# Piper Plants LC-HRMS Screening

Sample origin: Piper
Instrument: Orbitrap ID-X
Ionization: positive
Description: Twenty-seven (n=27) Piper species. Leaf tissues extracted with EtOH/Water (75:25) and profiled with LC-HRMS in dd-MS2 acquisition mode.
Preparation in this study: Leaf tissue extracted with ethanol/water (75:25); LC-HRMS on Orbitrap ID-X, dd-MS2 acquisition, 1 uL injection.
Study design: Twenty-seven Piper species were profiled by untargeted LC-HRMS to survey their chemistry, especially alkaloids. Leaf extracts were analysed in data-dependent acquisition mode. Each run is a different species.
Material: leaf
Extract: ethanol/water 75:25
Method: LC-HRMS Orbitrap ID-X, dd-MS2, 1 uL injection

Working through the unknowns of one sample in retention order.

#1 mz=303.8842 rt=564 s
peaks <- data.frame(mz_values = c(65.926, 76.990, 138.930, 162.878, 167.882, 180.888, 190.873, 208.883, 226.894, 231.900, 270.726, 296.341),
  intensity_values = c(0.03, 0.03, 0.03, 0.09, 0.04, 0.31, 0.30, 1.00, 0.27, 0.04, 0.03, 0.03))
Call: Reads as inorganic or metal-containing ion. Confidence 0.80.

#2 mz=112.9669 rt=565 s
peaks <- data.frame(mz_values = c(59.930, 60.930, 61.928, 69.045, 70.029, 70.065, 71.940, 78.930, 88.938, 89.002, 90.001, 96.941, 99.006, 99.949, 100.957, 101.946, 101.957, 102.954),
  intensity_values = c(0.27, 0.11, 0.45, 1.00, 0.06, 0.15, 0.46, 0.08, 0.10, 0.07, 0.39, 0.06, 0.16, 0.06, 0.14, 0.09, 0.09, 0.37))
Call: Reads as inorganic or metal-containing ion. Confidence 0.80.

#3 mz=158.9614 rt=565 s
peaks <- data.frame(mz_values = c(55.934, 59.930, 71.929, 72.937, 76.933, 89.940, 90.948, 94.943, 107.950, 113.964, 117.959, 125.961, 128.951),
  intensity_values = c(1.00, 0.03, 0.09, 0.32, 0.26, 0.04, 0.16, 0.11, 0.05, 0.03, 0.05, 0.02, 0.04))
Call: Reads as inorganic or metal-containing ion. Confidence 0.80.

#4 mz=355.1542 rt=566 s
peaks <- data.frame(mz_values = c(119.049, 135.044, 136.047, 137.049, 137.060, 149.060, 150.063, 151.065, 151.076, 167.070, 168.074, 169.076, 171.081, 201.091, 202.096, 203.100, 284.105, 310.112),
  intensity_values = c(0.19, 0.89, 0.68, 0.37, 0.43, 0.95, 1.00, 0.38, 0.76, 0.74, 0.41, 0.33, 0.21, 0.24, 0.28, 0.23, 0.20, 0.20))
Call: The ion is C21H23O5+. Confidence 0.95.
Fragment ions: 284.105 C17H16O4+•; 201.091 C13H13O2+; 171.081 C12H11O+; 167.070 C9H11O3+; 151.076 C9H11O2+; 149.060 C9H9O2+; 137.060 C8H9O2+; 135.044 C8H7O2+; 119.049 C8H7O+

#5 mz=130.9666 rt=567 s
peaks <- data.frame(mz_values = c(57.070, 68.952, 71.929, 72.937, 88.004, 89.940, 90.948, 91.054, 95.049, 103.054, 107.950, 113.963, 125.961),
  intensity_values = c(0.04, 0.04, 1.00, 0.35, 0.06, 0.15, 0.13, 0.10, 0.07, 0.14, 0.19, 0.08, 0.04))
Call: Reads as inorganic or metal-containing ion. Confidence 0.80.

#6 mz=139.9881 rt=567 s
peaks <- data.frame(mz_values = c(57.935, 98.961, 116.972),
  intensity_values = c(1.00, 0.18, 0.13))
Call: Reads as inorganic or metal-containing ion. Confidence 0.80.

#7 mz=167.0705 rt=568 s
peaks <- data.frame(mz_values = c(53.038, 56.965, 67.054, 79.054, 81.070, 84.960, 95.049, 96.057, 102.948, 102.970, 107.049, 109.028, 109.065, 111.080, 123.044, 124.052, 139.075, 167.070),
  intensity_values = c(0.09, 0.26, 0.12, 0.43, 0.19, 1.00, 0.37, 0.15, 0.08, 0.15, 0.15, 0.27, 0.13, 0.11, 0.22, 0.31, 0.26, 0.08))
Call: Likely formula C9H10O3 ([M+H]+, ion C9H11O3+). Confidence 0.97.
Fragment ions: 167.070 precursor; 139.075 C8H11O2+; 124.052 C7H8O2+•; 123.044 C7H7O2+; 111.080 C7H11O+; 109.065 C7H9O+; 109.028 C6H5O2+; 107.049 C7H7O+; 95.049 C6H7O+; 81.070 C6H9+; 79.054 C6H7+; 67.054 C5H7+; 53.038 C4H5+
Ranked candidates for C9H10O3 [M+H]+: 3,4-Dimethoxybenzaldehyde, COc1ccc(C=O)cc1OC 0.11; 2,4-Dimethoxybenzaldehyde, COc1ccc(C=O)c(OC)c1 0.07; other 0.82

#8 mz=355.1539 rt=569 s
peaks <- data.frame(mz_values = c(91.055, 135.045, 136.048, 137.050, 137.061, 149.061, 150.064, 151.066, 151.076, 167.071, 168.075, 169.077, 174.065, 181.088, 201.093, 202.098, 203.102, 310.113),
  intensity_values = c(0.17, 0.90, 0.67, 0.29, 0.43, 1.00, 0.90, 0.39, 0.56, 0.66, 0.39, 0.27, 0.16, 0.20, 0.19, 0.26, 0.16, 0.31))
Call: The ion is C21H23O5+. This scan alone may not settle the call.

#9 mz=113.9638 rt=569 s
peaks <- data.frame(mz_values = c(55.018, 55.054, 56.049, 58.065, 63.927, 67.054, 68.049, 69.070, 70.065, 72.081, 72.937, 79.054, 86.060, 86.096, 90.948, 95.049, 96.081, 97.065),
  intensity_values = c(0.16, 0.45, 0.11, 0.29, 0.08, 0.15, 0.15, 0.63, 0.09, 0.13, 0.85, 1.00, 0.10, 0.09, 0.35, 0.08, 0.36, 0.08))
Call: Unknown.

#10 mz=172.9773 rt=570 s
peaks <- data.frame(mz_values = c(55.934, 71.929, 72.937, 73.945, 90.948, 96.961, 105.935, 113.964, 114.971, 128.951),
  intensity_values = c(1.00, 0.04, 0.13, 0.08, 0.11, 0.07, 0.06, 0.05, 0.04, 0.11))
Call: Reads as inorganic or metal-containing ion. Confidence 0.80.

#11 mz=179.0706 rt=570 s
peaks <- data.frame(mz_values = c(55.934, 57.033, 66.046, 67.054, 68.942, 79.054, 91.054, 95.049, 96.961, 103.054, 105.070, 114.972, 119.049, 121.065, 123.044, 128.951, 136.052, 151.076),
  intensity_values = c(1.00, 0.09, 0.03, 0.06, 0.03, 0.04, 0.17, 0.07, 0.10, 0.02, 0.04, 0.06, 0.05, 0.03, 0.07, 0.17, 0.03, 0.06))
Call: The ion is C10H11O3+. This scan alone may not settle the call. Much of the strong signal is not assigned to this ion.

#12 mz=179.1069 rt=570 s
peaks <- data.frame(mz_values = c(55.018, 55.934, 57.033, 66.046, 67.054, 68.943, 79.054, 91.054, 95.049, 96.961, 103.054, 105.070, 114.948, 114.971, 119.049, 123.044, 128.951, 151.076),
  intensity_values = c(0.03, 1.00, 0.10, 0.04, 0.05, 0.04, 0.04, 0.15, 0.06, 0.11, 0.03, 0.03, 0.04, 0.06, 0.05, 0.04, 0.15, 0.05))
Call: Tentative composition C11H15O2+. Much of the strong signal is not assigned to this ion.

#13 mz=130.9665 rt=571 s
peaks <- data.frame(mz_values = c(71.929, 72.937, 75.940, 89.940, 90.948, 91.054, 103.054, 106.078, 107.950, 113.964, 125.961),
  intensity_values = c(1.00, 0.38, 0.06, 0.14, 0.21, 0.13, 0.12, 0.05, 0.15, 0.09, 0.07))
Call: Reads as inorganic or metal-containing ion. Confidence 0.80.

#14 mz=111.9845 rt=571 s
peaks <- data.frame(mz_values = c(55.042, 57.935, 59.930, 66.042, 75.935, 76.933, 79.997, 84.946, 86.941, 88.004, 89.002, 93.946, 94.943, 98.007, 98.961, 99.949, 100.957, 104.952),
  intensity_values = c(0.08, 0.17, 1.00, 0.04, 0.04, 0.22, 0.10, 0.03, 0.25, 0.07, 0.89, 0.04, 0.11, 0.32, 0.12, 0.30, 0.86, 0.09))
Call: Reads as inorganic or metal-containing ion. Confidence 0.80.

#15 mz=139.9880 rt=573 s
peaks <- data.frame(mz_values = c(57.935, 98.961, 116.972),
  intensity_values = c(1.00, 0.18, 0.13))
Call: Reads as inorganic or metal-containing ion. Confidence 0.80.

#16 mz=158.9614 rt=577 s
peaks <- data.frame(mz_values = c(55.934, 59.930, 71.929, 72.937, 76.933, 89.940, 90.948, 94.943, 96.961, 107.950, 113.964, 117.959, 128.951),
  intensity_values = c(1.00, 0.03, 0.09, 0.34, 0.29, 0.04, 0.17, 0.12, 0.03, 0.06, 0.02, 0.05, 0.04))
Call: Reads as inorganic or metal-containing ion. Confidence 0.80.

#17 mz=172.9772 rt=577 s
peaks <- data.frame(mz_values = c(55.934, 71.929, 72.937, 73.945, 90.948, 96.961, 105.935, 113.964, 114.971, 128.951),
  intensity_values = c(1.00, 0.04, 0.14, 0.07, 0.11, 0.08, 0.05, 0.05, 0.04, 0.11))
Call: Reads as inorganic or metal-containing ion. Confidence 0.80.

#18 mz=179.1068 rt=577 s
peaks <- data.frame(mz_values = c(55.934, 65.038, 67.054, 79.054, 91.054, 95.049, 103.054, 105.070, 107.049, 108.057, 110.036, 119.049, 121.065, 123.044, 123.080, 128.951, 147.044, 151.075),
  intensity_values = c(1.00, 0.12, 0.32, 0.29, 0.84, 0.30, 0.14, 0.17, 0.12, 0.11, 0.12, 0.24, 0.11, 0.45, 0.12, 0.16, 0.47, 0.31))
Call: Likely formula C11H14O2 ([M+H]+, ion C11H15O2+). Confidence 0.73.
Fragment ions: 151.075 C9H11O2+; 123.080 C8H11O+; 123.044 C7H7O2+; 121.065 C8H9O+; 119.049 C8H7O+; 110.036 C6H6O2+•; 108.057 C7H8O+•; 107.049 C7H7O+; 105.070 C8H9+; 103.054 C8H7+; 95.049 C6H7O+; 91.054 C7H7+; 79.054 C6H7+; 67.054 C5H7+; 65.038 C5H5+
Ranked candidates for C11H14O2 [M+H]+: Methyl isoeugenol, CC=Cc1ccc(OC)c(OC)c1 0.21; other 0.79

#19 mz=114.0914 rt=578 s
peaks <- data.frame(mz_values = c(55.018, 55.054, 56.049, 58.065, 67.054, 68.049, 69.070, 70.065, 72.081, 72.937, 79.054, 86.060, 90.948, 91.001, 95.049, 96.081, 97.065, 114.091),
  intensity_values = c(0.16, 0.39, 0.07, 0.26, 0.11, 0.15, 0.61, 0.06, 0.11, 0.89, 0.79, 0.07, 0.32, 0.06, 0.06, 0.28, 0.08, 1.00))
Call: Likely formula C6H11NO ([M+H]+, ion C6H12NO+). Confidence 0.79.
Fragment ions: 114.091 precursor; 97.065 C6H9O+; 96.081 C6H10N+; 86.060 C4H8NO+; 79.054 C6H7+; 72.081 C4H10N+; 70.065 C4H8N+; 69.070 C5H9+; 68.049 C4H6N+; 67.054 C5H7+; 58.065 C3H8N+; 56.049 C3H6N+; 55.054 C4H7+; 55.018 C3H3O+
Ranked candidates: Caprolactam, OC1=NCCCCC1 as [M+H]+ 0.12; Aminocaproic acid, NCCCCCC(=O)O as [M+H-H2O]+ 0.04; Leucine, CC(C)CC(N)C(=O)O as [M+H-H2O]+ 0.04; 3-iminohexan-2-one, CCCC(=N)C(C)=O as [M+H]+ 0.03; other 0.77

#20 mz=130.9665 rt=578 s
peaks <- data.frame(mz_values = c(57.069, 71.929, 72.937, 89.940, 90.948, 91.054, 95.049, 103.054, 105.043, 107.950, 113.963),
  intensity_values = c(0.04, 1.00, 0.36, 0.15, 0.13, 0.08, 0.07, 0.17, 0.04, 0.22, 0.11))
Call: Reads as inorganic or metal-containing ion. Confidence 0.80.

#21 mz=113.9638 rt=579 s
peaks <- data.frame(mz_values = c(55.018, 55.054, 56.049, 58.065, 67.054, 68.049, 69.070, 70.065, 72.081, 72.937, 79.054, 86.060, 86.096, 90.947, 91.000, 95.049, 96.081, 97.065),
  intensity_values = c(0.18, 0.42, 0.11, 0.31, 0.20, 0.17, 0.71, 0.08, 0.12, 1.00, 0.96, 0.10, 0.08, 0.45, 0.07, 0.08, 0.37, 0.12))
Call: No annotation.

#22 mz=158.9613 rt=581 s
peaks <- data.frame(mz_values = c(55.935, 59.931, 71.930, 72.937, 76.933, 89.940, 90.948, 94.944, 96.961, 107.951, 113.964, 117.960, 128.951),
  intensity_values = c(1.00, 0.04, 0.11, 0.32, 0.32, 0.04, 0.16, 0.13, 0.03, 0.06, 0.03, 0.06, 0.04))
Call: Reads as inorganic or metal-containing ion. Confidence 0.80.

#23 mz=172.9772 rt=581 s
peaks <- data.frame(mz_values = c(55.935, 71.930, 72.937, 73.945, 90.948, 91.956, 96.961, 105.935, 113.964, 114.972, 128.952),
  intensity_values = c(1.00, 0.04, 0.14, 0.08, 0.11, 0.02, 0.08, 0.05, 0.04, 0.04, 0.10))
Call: Reads as inorganic or metal-containing ion. Confidence 0.80.

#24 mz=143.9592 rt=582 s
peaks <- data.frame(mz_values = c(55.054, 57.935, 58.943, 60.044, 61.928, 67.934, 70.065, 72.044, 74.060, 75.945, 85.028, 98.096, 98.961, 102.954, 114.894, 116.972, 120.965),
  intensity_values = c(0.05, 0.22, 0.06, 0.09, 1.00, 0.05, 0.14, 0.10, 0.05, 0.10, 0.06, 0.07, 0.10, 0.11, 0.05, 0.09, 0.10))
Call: Reads as inorganic or metal-containing ion. Confidence 0.80.

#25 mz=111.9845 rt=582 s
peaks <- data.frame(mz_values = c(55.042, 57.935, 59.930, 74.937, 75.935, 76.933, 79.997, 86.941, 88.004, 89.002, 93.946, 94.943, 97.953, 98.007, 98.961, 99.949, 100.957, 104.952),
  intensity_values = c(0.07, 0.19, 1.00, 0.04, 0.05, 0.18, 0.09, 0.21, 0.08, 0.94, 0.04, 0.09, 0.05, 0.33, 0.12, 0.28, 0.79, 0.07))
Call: Reads as inorganic or metal-containing ion. Confidence 0.80.
